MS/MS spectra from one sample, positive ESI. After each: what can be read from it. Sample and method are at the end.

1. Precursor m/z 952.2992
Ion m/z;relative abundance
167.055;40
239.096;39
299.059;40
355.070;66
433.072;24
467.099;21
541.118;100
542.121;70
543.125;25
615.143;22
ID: Reads as siloxane background ion. A better scan would help confirm this. (p = 0.93). RT = 9.9 min

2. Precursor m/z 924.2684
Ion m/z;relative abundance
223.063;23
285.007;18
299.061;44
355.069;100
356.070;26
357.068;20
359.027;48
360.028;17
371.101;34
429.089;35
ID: Reads as siloxane background ion. (p = 0.95). RT = 9.9 min

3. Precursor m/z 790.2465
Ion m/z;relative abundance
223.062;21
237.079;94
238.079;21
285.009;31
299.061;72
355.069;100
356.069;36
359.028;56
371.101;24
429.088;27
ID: Reads as siloxane background ion. (p = 0.95). RT = 9.7 min

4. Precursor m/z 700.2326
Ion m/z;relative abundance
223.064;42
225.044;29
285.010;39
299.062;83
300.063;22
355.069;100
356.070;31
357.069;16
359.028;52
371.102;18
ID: Reads as siloxane background ion. (p = 0.95). RT = 9.7 min

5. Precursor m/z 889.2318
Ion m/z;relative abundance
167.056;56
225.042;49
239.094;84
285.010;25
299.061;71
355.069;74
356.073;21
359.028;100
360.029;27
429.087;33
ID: Reads as siloxane background ion. (p = 0.95). RT = 9.9 min

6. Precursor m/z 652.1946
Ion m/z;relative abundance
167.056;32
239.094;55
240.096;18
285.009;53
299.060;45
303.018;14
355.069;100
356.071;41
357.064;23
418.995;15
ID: Reads as siloxane background ion. (p = 0.95). RT = 10.1 min

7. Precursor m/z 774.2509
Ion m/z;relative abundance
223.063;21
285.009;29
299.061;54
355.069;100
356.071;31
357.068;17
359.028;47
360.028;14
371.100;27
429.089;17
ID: Reads as siloxane background ion. (p = 0.95). RT = 10.2 min

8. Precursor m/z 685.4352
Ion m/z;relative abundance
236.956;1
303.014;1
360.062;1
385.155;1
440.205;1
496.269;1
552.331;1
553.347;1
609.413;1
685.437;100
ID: Tentative composition C42H63NaO4P+. This ion alone may not settle the call. RT = 10.2 min

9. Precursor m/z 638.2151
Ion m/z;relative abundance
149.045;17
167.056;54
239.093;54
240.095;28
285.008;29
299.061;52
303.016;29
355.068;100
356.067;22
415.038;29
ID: Reads as siloxane background ion. A better scan would help confirm this. (p = 0.93). RT = 10.0 min

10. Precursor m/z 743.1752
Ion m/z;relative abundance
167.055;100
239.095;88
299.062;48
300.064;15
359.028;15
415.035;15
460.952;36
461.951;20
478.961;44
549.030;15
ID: Reads as siloxane background ion. (p = 0.95). RT = 10.0 min

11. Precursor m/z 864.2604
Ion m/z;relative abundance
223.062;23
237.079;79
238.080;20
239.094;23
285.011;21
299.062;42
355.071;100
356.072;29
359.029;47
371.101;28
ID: Reads as siloxane background ion. (p = 0.95). RT = 10.3 min

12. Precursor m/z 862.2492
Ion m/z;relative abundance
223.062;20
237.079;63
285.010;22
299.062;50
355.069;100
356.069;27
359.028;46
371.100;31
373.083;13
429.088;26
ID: Reads as siloxane background ion. (p = 0.95). RT = 10.2 min

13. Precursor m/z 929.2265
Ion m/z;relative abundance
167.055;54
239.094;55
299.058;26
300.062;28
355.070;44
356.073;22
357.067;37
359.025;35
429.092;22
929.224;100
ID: Reads as siloxane background ion. A better scan would help confirm this. (p = 0.93). RT = 9.9 min

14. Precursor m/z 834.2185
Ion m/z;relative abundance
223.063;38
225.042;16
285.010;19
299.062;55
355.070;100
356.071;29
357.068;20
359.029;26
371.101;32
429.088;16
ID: Reads as siloxane background ion. (p = 0.95). RT = 10.2 min

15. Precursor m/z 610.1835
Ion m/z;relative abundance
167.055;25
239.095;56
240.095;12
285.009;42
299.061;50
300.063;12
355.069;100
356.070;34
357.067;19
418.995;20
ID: Reads as siloxane background ion. A better scan would help confirm this. (p = 0.93). RT = 10.0 min

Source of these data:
Acquired on: maXis
Run type: blank
Method: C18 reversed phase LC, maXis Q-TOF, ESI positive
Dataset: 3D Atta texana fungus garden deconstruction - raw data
